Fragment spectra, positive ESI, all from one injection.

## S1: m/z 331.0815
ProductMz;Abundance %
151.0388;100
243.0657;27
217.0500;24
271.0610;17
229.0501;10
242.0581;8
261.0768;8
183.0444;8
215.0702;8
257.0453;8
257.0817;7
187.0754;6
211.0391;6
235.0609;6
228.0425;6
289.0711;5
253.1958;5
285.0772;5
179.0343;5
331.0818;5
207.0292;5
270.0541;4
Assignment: Ion formula C17H15O7+; adduct and structure open. A better scan would help confirm this. It comes off at 630 s.
Peak formulas, by exact mass: 331.0818 = C17H15O7+ (precursor); 215.0702 = C13H11O3+ loss of C4H4O4; 211.0391 = C13H7O3+ loss of C4H8O4; 187.0754 = C12H11O2+ loss of C5H4O5; 179.0343 = C9H7O4+ loss of C8H8O3; 151.0388 = C8H7O3+ loss of C9H8O4

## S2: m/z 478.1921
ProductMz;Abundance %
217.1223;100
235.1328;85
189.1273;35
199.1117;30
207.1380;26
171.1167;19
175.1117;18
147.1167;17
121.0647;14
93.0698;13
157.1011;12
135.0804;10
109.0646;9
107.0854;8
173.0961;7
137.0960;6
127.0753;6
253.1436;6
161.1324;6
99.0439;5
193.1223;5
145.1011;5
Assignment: Ion formula probably C20H32NO12+. It comes off at 632 s.
Peak formulas, by exact mass: 235.1328 = C14H19O3+; 217.1223 = C14H17O2+; 207.1380 = C13H19O2+; 199.1117 = C14H15O+; 193.1223 = C12H17O2+; 189.1273 = C13H17O+; 175.1117 = C12H15O+; 173.0961 = C12H13O+; 171.1167 = C13H15+; 161.1324 = C12H17+; 157.1011 = C12H13+; 147.1167 = C11H15+; 145.1011 = C11H13+; 137.0960 = C9H13O+; 135.0804 = C9H11O+; 127.0753 = C7H11O2+; 121.0647 = C8H9O+; 109.0646 = C7H9O+; 107.0854 = C8H11+; 99.0439 = C5H7O2+; 93.0698 = C7H9+

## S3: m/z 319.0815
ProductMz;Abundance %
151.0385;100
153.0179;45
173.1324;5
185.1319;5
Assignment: [M+H]+ of C16H14O7; a weak lead is Lecanoric Acid, Cc1cc(OC(=O)c2c(C)cc(O)cc2O)cc(O)c1C(=O)O or something close to it. It comes off at 655 s.
Peak formulas, by exact mass: 153.0179 = C7H5O4+ loss of C9H10O3; 151.0385 = C8H7O3+ loss of C8H8O4
Possible structures for C16H14O7 [M+H]+ (probability): Lecanoric Acid, Cc1cc(OC(=O)c2c(C)cc(O)cc2O)cc(O)c1C(=O)O 0.34; something else 0.66

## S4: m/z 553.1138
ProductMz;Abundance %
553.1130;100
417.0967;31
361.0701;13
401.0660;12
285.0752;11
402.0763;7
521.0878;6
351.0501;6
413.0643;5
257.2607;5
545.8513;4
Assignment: Ion formula probably C31H21O10+. A better scan would help confirm this. It comes off at 648 s.

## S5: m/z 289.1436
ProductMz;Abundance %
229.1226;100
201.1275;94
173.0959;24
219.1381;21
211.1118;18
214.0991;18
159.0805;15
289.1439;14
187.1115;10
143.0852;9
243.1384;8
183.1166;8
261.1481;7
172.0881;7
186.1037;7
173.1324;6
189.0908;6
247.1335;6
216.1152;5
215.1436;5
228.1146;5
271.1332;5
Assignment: Ion formula C17H21O4+; adduct and structure open. It comes off at 639 s.
Peak formulas, by exact mass: 289.1439 = C17H21O4+ (precursor); 261.1481 = C16H21O3+ loss of CO; 219.1381 = C14H19O2+ loss of C3H2O2; 211.1118 = C15H15O+ loss of C2H6O3; 201.1275 = C14H17O+ loss of C3H4O3; 189.0908 = C12H13O2+ loss of C5H8O2; 187.1115 = C13H15O+ loss of C4H6O3; 183.1166 = C14H15+ loss of C3H6O4; 173.1324 = C13H17+ loss of C4H4O4; 173.0959 = C12H13O+ loss of C5H8O3; 159.0805 = C11H11O+ loss of C6H10O3; 143.0852 = C11H11+ loss of C6H10O4

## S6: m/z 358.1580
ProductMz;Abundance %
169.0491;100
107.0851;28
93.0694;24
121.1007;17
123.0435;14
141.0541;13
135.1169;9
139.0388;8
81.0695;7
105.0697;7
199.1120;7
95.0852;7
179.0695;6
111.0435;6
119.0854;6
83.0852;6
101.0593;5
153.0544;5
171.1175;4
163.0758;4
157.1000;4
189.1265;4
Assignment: C17H25O8+; most likely C17H24O8 as [M+H]+. No structure assigned. What was isolated is the M+1 isotope of that ion. It comes off at 633 s.

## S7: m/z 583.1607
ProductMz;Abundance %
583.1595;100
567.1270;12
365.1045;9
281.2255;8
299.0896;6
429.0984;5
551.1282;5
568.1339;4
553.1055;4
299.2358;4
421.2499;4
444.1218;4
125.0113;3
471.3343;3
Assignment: Candidate ion formulas, none certain: C28H32NaO10S+, score 0.11. It comes off at 656 s.

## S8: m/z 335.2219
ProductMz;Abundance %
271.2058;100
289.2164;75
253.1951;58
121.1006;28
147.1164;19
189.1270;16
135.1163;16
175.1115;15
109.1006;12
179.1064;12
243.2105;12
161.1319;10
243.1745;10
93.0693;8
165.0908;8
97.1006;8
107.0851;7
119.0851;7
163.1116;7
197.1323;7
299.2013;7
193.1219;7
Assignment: C20H31O4+; most likely C20H30O4 as [M+H]+. No structure assigned. It comes off at 652 s.
Peak formulas, by exact mass: 253.1951 = C19H25+ loss of CH6O4; 243.2105 = C18H27+ loss of C2H4O4; 243.1745 = C17H23O+ loss of C3H8O3; 193.1219 = C12H17O2+ loss of C8H14O2; 189.1270 = C13H17O+ loss of C7H14O3; 179.1064 = C11H15O2+ loss of C9H16O2; 175.1115 = C12H15O+ loss of C8H16O3; 165.0908 = C10H13O2+ loss of C10H18O2; 163.1116 = C11H15O+ loss of C9H16O3; 161.1319 = C12H17+ loss of C8H14O4; 147.1164 = C11H15+ loss of C9H16O4; 135.1163 = C10H15+; 121.1006 = C9H13+; 119.0851 = C9H11+; 109.1006 = C8H13+; 107.0851 = C8H11+; 97.1006 = C7H13+; 93.0693 = C7H9+
Possible structures for C20H30O4 [M+H]+ (probability): C=CC1(C)CC(O)C2(CCC3C(C)(C(=O)O)CCCC3(C)C2=O)C1 0.11; 8alpha-8-Hydroxy-12-oxo-13-abieten-18-oic acid, CC(C)C1=CC2(O)CCC3C(C)(C(=O)O)CCCC3(C)C2CC1=O 0.05; CC1C(=O)C23CCC4C(C)(C(=O)O)CCCC4(C)C2(O)CCC1C3 0.04; something else 0.80

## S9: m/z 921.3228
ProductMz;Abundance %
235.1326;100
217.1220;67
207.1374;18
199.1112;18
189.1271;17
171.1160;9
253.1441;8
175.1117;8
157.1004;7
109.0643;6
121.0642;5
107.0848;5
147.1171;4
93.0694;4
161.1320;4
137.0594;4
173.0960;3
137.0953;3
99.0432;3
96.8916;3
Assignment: Ion formula probably C40H57O24+. Another ion of the same compound would help confirm this. It comes off at 634 s.
Peak formulas, by exact mass: 235.1326 = C14H19O3+; 217.1220 = C14H17O2+; 207.1374 = C13H19O2+; 199.1112 = C14H15O+; 189.1271 = C13H17O+; 175.1117 = C12H15O+; 171.1160 = C13H15+; 157.1004 = C12H13+; 147.1171 = C11H15+; 121.0642 = C8H9O+; 109.0643 = C7H9O+; 107.0848 = C8H11+; 93.0694 = C7H9+

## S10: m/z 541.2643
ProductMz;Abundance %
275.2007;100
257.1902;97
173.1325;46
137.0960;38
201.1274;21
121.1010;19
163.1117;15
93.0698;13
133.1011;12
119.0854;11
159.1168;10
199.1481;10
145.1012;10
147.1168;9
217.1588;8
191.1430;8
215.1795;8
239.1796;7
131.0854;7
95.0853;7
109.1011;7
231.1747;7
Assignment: Ion formula C27H41O11+; adduct and structure open. It comes off at 641 s.

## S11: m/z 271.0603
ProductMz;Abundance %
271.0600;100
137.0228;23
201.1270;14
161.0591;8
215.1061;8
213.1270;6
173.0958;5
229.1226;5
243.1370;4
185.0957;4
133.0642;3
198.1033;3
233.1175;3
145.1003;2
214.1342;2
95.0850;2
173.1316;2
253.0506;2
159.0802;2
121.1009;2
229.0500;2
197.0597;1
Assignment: Ion formula C15H11O5+; adduct and structure open. It comes off at 641 s.

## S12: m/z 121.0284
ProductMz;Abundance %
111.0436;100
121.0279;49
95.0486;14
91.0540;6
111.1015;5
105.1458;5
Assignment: Ion formula C7H5O2+; adduct and structure open. It comes off at 655 s.

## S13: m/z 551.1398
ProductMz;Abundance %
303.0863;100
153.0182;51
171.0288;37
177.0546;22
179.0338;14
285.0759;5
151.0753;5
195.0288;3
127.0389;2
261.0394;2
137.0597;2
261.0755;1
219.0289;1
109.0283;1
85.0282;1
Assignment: C25H27O14+; most likely C25H26O14 as [M+H]+. No structure assigned. Class: Flavonoids. It comes off at 625 s.
Peak formulas, by exact mass: 179.0338 = C9H7O4+; 177.0546 = C10H9O3+; 171.0288 = C7H7O5+; 153.0182 = C7H5O4+; 151.0753 = C9H11O2+
Possible structures for C25H26O14 [M+H]+ (probability): COc1ccc(C2CC(=O)c3c(O)cc(OC4OC(COC(=O)CC(=O)O)C(O)C(O)C4O)cc3O2)cc1O (in silico) 0.19; something else 0.81

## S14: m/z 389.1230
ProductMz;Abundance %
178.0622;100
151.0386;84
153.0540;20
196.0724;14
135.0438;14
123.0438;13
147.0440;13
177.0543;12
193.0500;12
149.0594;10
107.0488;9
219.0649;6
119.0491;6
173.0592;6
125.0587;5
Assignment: C20H21O8+; most likely C20H20O8 as [M+H]+. No structure assigned. It comes off at 621 s.
Peak formulas, by exact mass: 219.0649 = C12H11O4+ loss of C8H10O4; 196.0724 = C10H12O4+•; 178.0622 = C10H10O3+•; 177.0543 = C10H9O3+; 173.0592 = C11H9O2+; 153.0540 = C8H9O3+; 151.0386 = C8H7O3+; 149.0594 = C9H9O2+; 147.0440 = C9H7O2+; 135.0438 = C8H7O2+; 125.0587 = C7H9O2+; 123.0438 = C7H7O2+; 119.0491 = C8H7O+; 107.0488 = C7H7O+
Possible structures for C20H20O8 [M+H]+ (probability): COc1cc(C2Oc3cc(C=CC=O)cc(OC)c3OC2CO)cc(O)c1O 0.14; something else 0.86

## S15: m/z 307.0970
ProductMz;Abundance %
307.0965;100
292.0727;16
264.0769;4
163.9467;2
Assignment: Ion formula probably C19H15O4+. It comes off at 631 s.
Peak formulas, by exact mass: 307.0965 = C19H15O4+ (precursor); 292.0727 = C18H12O4+•; 264.0769 = C17H12O3+•

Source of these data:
Source: Sorghum bicolor
Instrument: Orbitrap Fusion
Preparation in this study: Roots ground under dry ice, methanol-chloroform-water extraction, polar phase concentrated 5x; Acquity HSS T3 UPLC, water/acetonitrile with formic acid, Orbitrap Fusion, positive ESI, data-dependent HCD MS2.
Method: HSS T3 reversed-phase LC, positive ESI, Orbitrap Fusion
Strain: accession PI29
Material: root
Dataset: Sorghum Root Metabolomics
